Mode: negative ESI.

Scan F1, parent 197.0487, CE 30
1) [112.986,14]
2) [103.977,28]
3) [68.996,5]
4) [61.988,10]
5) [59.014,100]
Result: Fragments with one fitting formula: 59.014 C2H3O2-. Candidate ion formulas, none certain: C6H13O5S- (36% of fragment height). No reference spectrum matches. Observed at 5.1 min.

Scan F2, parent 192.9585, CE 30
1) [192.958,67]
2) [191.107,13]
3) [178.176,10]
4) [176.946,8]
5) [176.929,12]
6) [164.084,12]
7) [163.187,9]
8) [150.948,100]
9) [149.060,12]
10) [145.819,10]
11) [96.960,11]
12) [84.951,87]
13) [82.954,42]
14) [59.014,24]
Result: Reads as inorganic or metal-containing ion. (p = 0.80). Observed at 5.1 min.

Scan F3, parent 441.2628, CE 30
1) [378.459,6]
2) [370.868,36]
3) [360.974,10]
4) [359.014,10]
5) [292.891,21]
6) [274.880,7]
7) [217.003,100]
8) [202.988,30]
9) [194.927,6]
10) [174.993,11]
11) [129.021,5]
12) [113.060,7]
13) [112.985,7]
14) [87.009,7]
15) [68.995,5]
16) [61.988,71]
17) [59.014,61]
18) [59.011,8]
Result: Fragments with one fitting formula: 113.060 C6H9O2-, 87.009 C3H3O3-, 59.014 C2H3O2-. No formula scored well. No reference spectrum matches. Observed at 5.1 min.

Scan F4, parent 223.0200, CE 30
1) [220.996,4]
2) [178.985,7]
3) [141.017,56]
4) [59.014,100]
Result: Probably not a sample metabolite as such: salt cluster ion, C6H9O6Na2-. (p = 0.97). Observed at 5.1 min.

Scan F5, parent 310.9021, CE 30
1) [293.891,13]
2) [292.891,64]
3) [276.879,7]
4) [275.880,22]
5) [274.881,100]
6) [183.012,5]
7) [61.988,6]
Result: Reads as inorganic or metal-containing ion. (p = 0.80). Observed at 5.1 min.

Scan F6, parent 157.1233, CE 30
1) [157.123,78] (C9H17O2- (precursor))
2) [115.921,18]
3) [100.934,8]
4) [59.014,100] (C2H3O2-)
Result: C9H17O2-; most likely C9H18O2 as [M-H]-. No structure assigned. (p = 0.73) The spectrum may be mixed. Observed at 5.1 min.

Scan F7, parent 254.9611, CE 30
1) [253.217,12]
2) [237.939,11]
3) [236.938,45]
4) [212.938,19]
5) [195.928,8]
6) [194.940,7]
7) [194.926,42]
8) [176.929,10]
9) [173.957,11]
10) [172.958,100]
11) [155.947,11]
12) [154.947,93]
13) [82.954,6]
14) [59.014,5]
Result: Reads as inorganic or metal-containing ion. (p = 0.80) The spectrum may be mixed. Observed at 5.1 min.

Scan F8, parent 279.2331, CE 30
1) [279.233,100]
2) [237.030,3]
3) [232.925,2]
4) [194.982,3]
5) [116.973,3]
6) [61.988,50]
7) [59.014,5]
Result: The ion is C18H31O2-. Observed at 5.1 min.

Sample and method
Source: Homo sapiens
Acquired on: Thermo Q Exactive Orbitrap
Study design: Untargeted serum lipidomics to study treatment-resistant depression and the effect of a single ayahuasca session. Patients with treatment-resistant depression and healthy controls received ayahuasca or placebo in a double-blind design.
Clinical group: healthy control
Material: blood serum
Run details: sample source: Blood serum; treatment: C
Title: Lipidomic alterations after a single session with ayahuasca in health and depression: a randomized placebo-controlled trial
